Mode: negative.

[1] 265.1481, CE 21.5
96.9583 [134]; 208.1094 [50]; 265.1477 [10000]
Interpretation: Composition C12H25O4S-; not identified further. This scan alone may not settle the call. RT 1.1 min.

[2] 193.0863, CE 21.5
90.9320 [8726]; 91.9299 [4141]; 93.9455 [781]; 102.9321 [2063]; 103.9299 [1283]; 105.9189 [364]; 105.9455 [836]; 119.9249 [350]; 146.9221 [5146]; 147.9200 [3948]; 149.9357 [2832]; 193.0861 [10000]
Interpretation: Reads as inorganic or metal-containing ion. The spectrum may be mixed. RT 1.1 min.

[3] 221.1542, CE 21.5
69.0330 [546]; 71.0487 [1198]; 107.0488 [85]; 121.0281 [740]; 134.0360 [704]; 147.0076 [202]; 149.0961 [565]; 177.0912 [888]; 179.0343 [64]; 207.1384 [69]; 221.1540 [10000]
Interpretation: Ion formula probably C14H21O2-. This scan alone may not settle the call. The spectrum may be mixed. RT 1.1 min.

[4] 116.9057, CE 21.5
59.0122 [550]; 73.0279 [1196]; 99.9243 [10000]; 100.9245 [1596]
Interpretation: Reads as inorganic or metal-containing ion. This scan alone may not settle the call. The spectrum may be mixed. RT 1.1 min.

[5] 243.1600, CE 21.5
50.9125 [160]; 61.9223 [163]; 181.1589 [305] = C12H21O- loss of CH2O3; 199.1700 [233] = C12H23O2- loss of CO2; 225.1489 [767] = C13H21O3- loss of H2O; 243.1597 [10000] = C13H23O4- (precursor)
Interpretation: Tentatively the lipid FA 13:1;O2 (C13H24O4, [M-H]-). RT 1.1 min.

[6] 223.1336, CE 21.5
82.8727 [85]; 125.8730 [89]; 161.8842 [161]; 162.8926 [337]; 166.0628 [300] = C9H10O3-•; 179.1437 [164] = C12H19O- loss of CO2; 190.8880 [331]; 195.1382 [933] = C12H19O2- loss of CO; 196.8591 [87]; 223.1336 [10000] = C13H19O3- (precursor)
Interpretation: Ion C13H19O3-, likely [M-H]- of C13H20O3; structure open. This scan alone may not settle the call. RT 1.1 min.

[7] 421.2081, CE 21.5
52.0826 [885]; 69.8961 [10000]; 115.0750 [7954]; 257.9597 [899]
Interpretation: Ion formula probably C19H33O10-. This scan alone may not settle the call. Much of the strong signal is not assigned to this ion. RT 1.1 min.

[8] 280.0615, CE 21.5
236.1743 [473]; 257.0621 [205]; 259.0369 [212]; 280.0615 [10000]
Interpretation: Ion formula probably C16H10NO4-. This scan alone may not settle the call. RT 1.1 min.

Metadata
Organism or sample type: Solanum lycopersicum
Instrument: Thermo Q Exactive Plus Orbitrap
Run details: strain: Moneymaker; treatment: control (no waterlogging); material: roots; extract: isopropanol/chloroform/methanol lipid extraction; method: C30 reversed phase, negative mode
Dataset: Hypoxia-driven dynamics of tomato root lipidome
